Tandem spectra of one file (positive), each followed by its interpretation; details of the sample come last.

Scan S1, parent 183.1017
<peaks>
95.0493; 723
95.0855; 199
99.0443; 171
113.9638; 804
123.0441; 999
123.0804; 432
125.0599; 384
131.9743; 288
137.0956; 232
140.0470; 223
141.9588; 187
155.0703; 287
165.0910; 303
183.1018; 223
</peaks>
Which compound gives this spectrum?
C10H15O3+; most likely C10H14O3 as [M+H]+. No structure assigned. Observed at 0.0 min.
Fragment ions: 95.0493: C6H7O+ (C4H8O2 lost); 95.0855: C7H11+ (C3H4O3 lost); 99.0443: C5H7O2+ (C5H8O lost); 123.0441: C7H7O2+ (C3H8O lost); 123.0804: C8H11O+ (C2H4O2 lost); 125.0599: C7H9O2+ (C3H6O lost); 137.0956: C9H13O+ (CH2O2 lost); 140.0470: C7H8O3+•; 155.0703: C8H11O3+ (C2H4 lost); 165.0910: C10H13O2+ (H2O lost); 183.1018: C10H15O3+ (precursor)

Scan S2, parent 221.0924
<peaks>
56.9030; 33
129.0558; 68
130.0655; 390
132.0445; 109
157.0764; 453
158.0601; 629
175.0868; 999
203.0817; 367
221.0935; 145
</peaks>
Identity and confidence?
Tentatively Oxindolylalanine, NC(CC1C(=O)Nc2ccccc21)C(=O)O (C11H12N2O3, [M+H]+). Class: Indoles and derivatives. Observed at 0.4 min.
Fragment ions: 129.0558: C6H9O3+ (C5H4N2 lost); 130.0655: C9H8N+ (C2H5NO3 lost); 132.0445: C8H6NO+ (C3H7NO2 lost); 157.0764: C10H9N2+ (CH2O2 + H2O lost); 158.0601: C10H8NO+ (CH5NO2 lost); 175.0868: C10H11N2O+ (CH2O2 lost); 203.0817: C11H11N2O2+ (H2O lost); 221.0935: C11H13N2O3+ (precursor)
Chance of each structure for C11H12N2O3 [M+H]+: 54% Oxindolylalanine, NC(CC1C(=O)Nc2ccccc21)C(=O)O; 4% O=C(O)C1CC2c3ccccc3NOC2N1; 4% 2-(3-amino-2-oxo-3,4-dihydro-1H-quinolin-4-yl)acetic acid, NC1C(=O)Nc2ccccc2C1CC(=O)O; 3% O=C(O)C1CC2(O)c3ccccc3NC2N1; 35% none of these

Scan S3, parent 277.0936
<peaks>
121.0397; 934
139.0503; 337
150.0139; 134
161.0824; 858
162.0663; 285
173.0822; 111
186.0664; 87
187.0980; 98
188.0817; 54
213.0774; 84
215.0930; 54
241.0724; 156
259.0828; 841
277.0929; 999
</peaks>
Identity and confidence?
Best ion formula, uncertain: C12H13N4O4+. This scan alone may not settle the call. Observed at 0.2 min.
Fragment ions: 121.0397: C6H5N2O+; 139.0503: C6H7N2O2+; 161.0824: C8H9N4+; 162.0663: C8H8N3O+; 173.0822: C9H9N4+; 186.0664: C10H8N3O+ (C2H5NO3 lost); 187.0980: C10H11N4+ (C2H2O4 lost); 188.0817: C10H10N3O+ (C2H3NO3 lost); 213.0774: C11H9N4O+ (CH2O2 + H2O lost); 215.0930: C11H11N4O+ (CH2O3 lost); 241.0724: C12H9N4O2+ (2 H2O lost); 259.0828: C12H11N4O3+ (H2O lost); 277.0929: C12H13N4O4+ (precursor)

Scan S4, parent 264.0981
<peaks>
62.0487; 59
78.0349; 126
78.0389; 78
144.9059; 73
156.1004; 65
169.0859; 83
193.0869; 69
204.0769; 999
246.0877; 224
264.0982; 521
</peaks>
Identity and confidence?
C12H14N3O4+; most likely C12H13N3O4 as [M+H]+. No structure assigned. Observed at 0.5 min.
Fragment ions: 78.0349: C5H4N+; 169.0859: C9H13O3+ (C3HN3O lost); 193.0869: C11H13O3+ (CHN3O lost); 204.0769: C10H10N3O2+ (C2H4O2 lost); 246.0877: C12H12N3O3+ (H2O lost); 264.0982: C12H14N3O4+ (precursor)

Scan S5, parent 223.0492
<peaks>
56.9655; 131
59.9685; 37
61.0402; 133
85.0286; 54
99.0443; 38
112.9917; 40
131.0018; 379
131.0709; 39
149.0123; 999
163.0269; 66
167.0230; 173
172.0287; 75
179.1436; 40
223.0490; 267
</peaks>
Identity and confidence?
Likely calcium adduct ion: CaC6H15O6+. Observed at 0.3 min.

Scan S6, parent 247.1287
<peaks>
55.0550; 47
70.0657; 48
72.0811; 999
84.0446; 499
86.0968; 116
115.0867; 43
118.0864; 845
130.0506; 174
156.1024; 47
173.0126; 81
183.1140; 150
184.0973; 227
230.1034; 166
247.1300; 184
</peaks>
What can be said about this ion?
[M+H]+ of C10H18N2O5, probably gamma-glutamylvaline, CC(C)C(NC(=O)CCC(N)C(=O)O)C(=O)O. Class: Carboxylic acids and derivatives. Observed at 0.4 min.
Fragment ions: 55.0550: C4H7+; 70.0657: C4H8N+; 72.0811: C4H10N+ valine immonium; 84.0446: C4H6NO+; 86.0968: C5H12N+; 115.0867: C5H11N2O+; 118.0864: C5H12NO2+; 130.0506: C5H8NO3+; 156.1024: C8H14NO2+ (C2H5NO3 lost); 183.1140: C9H15N2O2+ (CH2O2 + H2O lost); 184.0973: C9H14NO3+ (CH5NO2 lost); 230.1034: C10H16NO5+ (NH3 lost); 247.1300: C10H19N2O5+ (precursor)
Chance of each structure for C10H18N2O5 [M+H]+: 70% gamma-glutamylvaline, CC(C)C(NC(=O)CCC(N)C(=O)O)C(=O)O; 4% 2-amino-5-[[(1S)-1-carboxybutyl]amino]-5-oxopentanoic acid, CCCC(NC(=O)CCC(N)C(=O)O)C(=O)O; 26% none of these

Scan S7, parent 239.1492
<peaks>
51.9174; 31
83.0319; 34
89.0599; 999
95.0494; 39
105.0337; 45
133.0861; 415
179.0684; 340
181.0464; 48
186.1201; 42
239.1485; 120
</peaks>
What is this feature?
Tentatively pentaethylene glycol, OCCOCCOCCOCCOCCO (C10H22O6, [M+H]+). Observed at 0.6 min.
Fragment ions: 89.0599: C4H9O2+; 105.0337: C7H5O+; 133.0861: C6H13O3+; 239.1485: C10H23O6+ (precursor)
Chance of each structure for C10H22O6 [M+H]+: 57% pentaethylene glycol, OCCOCCOCCOCCOCCO; 43% none of these

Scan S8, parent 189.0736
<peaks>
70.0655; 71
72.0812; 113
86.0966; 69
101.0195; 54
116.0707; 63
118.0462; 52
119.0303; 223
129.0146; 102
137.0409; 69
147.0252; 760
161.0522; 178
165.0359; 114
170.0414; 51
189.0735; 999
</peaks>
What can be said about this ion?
The ion is C6H14NaO5+. Another ion of the same compound would help confirm this. Observed at 0.3 min.

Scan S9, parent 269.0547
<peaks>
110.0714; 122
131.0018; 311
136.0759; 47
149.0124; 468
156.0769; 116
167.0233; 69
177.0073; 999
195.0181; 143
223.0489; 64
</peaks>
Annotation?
Reads as metal adduct ion. Observed at 0.3 min.

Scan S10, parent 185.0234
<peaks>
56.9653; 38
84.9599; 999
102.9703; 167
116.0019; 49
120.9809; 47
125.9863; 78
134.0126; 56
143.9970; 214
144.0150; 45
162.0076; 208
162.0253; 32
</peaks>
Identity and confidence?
Likely calcium adduct ion: CaC5H9N2O3+. Observed at 0.2 min.

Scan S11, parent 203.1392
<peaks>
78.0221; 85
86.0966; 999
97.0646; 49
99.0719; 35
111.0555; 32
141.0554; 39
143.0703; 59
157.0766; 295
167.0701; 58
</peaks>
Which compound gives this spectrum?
C9H19N2O3+; most likely C9H18N2O3 as [M+H]+. No structure assigned. Class: Carboxylic acids and derivatives. Observed at 0.4 min.
Fragment ions: 86.0966: C5H12N+; 97.0646: C6H9O+; 143.0703: C7H11O3+ (C2H8N2 lost)
Chance of each structure for C9H18N2O3 [M+H]+: 28% Leu-ala, CC(C)CC(N)C(=O)NC(C)C(=O)O; 3% Ala-Ile, CCC(C)C(NC(=O)C(C)N)C(=O)O; 3% Ala-Leu, CC(C)CC(NC(=O)C(C)N)C(=O)O; 66% none of these

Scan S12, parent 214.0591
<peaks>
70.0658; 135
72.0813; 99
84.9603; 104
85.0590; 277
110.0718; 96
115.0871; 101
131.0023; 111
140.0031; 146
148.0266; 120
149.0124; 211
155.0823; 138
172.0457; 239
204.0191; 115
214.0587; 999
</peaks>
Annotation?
The ion is C6H13KN3O3+. Another ion of the same compound would help confirm this. Observed at 0.3 min.

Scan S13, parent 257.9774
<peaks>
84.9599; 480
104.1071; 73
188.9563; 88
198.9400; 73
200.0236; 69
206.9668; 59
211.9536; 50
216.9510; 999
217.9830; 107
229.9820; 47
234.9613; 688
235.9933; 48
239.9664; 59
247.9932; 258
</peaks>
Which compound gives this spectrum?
Reads as inorganic or metal-containing ion. Observed at 0.2 min.

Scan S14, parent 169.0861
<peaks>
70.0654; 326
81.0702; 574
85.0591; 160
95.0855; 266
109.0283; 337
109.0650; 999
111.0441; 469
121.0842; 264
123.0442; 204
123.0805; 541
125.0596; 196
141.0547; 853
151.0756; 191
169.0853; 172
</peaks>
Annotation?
Precursor loses C2H4 to 141.0547, CH2O2 to 123.0805, C2H4O2 to 109.0650, C2H2O3 to 95.0855. Small ions: 151.0756 C9H11O2+, 141.0547 C7H9O3+, 125.0596 C7H9O2+, 123.0805 C8H11O+, 123.0442 C7H7O2+, 111.0441 C6H7O2+, 109.0650 C7H9O+, 109.0283 C6H5O2+, 95.0855 C7H11+, 81.0702 C6H9+. Observed at 0.5 min.

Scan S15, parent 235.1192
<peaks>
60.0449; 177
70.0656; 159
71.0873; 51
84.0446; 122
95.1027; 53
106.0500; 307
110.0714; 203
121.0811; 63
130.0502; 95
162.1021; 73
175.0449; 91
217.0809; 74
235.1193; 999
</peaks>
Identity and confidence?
The ion is C11H15N4O2+. Observed at 0.3 min.

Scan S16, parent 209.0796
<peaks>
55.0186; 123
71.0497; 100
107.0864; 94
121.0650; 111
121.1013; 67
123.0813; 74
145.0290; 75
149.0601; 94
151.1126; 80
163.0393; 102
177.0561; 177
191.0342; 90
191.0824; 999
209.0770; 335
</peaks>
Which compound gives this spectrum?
Small ions: 121.1013 C9H13+, 121.0650 C8H9O+. Observed at 0.6 min.

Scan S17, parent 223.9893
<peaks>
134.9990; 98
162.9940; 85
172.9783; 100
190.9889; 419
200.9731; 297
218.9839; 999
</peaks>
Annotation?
Reads as metal adduct ion. Observed at 0.2 min.

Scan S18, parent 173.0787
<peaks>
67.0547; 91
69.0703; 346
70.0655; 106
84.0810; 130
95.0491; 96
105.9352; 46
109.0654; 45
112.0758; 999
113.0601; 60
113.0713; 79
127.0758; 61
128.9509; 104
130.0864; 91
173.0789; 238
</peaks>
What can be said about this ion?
Small ions: 113.0713 C5H9N2O+, 70.0655 C4H8N+. Observed at 0.4 min.

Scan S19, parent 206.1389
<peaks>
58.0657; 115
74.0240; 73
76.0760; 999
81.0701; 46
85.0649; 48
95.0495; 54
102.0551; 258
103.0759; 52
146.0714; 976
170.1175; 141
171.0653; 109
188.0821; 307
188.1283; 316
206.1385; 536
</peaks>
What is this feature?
[M+H]+ of C9H19NO4; a weak lead is Dexpanthenol, CC(C)(CO)C(O)C(=O)NCCCO or something close to it. Observed at 0.5 min.
Fragment ions: 58.0657: C3H8N+; 74.0240: C2H4NO2+; 76.0760: C3H10NO+; 81.0701: C6H9+; 85.0649: C5H9O+; 95.0495: C6H7O+; 102.0551: C4H8NO2+; 103.0759: C5H11O2+; 170.1175: C9H16NO2+ (2 H2O lost); 188.1283: C9H18NO3+ (H2O lost); 206.1385: C9H20NO4+ (precursor)
Chance of each structure for C9H19NO4 [M+H]+: 17% Dexpanthenol, CC(C)(CO)C(O)C(=O)NCCCO; 83% none of these

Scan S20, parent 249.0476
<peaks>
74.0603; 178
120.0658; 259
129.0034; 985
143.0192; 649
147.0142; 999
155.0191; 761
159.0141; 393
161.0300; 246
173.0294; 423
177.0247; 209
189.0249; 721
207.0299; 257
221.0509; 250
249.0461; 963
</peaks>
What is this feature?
Small ions: 74.0603 C3H8NO+. Observed at 0.2 min.

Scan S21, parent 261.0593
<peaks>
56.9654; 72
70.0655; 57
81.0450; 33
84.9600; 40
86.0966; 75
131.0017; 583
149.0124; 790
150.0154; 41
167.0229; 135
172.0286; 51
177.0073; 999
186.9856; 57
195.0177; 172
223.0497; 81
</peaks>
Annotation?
Small ions: 70.0655 C4H8N+. Observed at 0.3 min.

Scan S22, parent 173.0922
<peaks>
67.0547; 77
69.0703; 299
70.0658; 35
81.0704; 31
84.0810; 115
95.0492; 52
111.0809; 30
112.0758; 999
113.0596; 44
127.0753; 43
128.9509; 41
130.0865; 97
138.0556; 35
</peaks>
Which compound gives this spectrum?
C7H13N2O3+; most likely C7H12N2O3 as [M+H]+. No structure assigned. Observed at 0.4 min.
Fragment ions: 67.0547: C5H7+; 69.0703: C5H9+; 84.0810: C5H10N+ (C2H3NO3 lost); 95.0492: C6H7O+ (CH6N2O2 lost); 112.0758: C6H10NO+ (CH3NO2 lost); 113.0596: C6H9O2+ (CH4N2O lost); 130.0865: C6H12NO2+ (HNCO lost)

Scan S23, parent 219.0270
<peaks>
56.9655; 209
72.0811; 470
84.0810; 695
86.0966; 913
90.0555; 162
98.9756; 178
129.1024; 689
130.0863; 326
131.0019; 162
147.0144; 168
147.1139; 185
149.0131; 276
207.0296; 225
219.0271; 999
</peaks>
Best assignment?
Small ions: 90.0555 C3H8NO2+. Observed at 0.2 min.

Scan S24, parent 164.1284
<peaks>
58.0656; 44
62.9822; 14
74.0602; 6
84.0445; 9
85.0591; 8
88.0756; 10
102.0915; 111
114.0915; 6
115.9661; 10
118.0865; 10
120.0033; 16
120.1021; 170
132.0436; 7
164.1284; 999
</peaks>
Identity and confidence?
[M]+ of C7H18NO3, probably tris(2-hydroxyethyl)-methylazanium, C[N+](CCO)(CCO)CCO. Class: Organonitrogen compounds. Observed at 0.3 min.
Fragment ions: 58.0656: C3H8N+; 84.0445: C4H6NO+ (C3H12O2 lost); 88.0756: C4H10NO+ (C3H8O2 lost); 102.0915: C5H12NO+ (C2H6O2 lost); 118.0865: C5H12NO2+ (C2H6O lost); 120.1021: C5H14NO2+ (C2H4O lost); 164.1284: C7H18NO3+ (precursor)
Chance of each structure for C7H18NO3 [M]+: 73% tris(2-hydroxyethyl)-methylazanium, C[N+](CCO)(CCO)CCO; 27% none of these

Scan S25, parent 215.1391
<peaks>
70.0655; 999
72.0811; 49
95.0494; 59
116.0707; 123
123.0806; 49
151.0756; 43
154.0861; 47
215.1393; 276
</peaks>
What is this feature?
C10H19N2O3+; most likely C10H18N2O3 as [M+H]+. No structure assigned. Class: Carboxylic acids and derivatives. Observed at 0.4 min.
Fragment ions: 70.0655: C4H8N+; 72.0811: C4H10N+; 95.0494: C6H7O+; 116.0707: C5H10NO2+ (C5H9NO lost); 123.0806: C8H11O+ (C2H8N2O2 lost); 151.0756: C9H11O2+ (CH8N2O lost); 154.0861: C8H12NO2+ (C2H7NO lost); 215.1393: C10H19N2O3+ (precursor)
Chance of each structure for C10H18N2O3 [M+H]+: 11% H-Pro-Val-OH, CC(C)C(NC(=O)C1CCCN1)C(=O)O; 89% none of these

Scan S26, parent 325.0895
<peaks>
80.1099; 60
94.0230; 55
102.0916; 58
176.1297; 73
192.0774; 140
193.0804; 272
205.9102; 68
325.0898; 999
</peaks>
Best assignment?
The ion is C13H18NaO8+. Another ion of the same compound would help confirm this. Observed at 0.5 min.

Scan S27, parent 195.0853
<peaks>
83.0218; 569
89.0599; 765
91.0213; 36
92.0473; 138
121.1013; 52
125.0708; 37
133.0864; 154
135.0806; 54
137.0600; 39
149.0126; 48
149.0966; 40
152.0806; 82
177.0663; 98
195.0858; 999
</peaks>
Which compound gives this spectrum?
C6H12N4NaO2+; most likely C6H12N4O2 as [M+Na]+. No structure assigned. Observed at 0.4 min.
Fragment ions: 89.0599: C4H9O2+; 92.0473: C4H7NNa+; 125.0708: C6H9N2O+ (H3N2NaO lost); 152.0806: C5H11N3NaO+ (HNCO lost); 195.0858: C6H12N4NaO2+ (precursor)
Chance of each structure for C6H12N4O2 [M+Na]+: 16% NC(=O)NC1CCCN1C(N)=O (in silico); 10% Crotonylidene diurea, CC1CC(NC(N)=O)NC(=O)N1; 74% none of these

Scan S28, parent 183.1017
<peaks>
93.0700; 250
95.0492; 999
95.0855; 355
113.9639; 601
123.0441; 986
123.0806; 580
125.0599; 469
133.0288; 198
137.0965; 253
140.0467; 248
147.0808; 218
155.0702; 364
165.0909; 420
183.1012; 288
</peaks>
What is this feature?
C10H15O3+; most likely C10H14O3 as [M+H]+. No structure assigned. Observed at 0.4 min.
Fragment ions: 93.0700: C7H9+ (C3H6O3 lost); 95.0492: C6H7O+ (C4H8O2 lost); 95.0855: C7H11+ (C3H4O3 lost); 123.0441: C7H7O2+ (C3H8O lost); 123.0806: C8H11O+ (C2H4O2 lost); 125.0599: C7H9O2+ (C3H6O lost); 137.0965: C9H13O+ (CH2O2 lost); 140.0467: C7H8O3+•; 147.0808: C10H11O+ (2 H2O lost); 155.0702: C8H11O3+ (C2H4 lost); 165.0909: C10H13O2+ (H2O lost); 183.1012: C10H15O3+ (precursor)

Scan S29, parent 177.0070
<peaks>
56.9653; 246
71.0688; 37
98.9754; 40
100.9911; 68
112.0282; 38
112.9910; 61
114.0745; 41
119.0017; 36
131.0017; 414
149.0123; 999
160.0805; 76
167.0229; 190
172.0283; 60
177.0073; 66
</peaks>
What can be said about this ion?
Likely calcium adduct ion: CaC4H9O5+. Observed at 0.3 min.

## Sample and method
Species: Homo sapiens
Mass spectrometer: Q Exactive
Study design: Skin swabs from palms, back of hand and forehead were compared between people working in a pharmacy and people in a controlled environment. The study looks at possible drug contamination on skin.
Sample metadata: material: skin swab
Project: Pharm vs Control Skin study
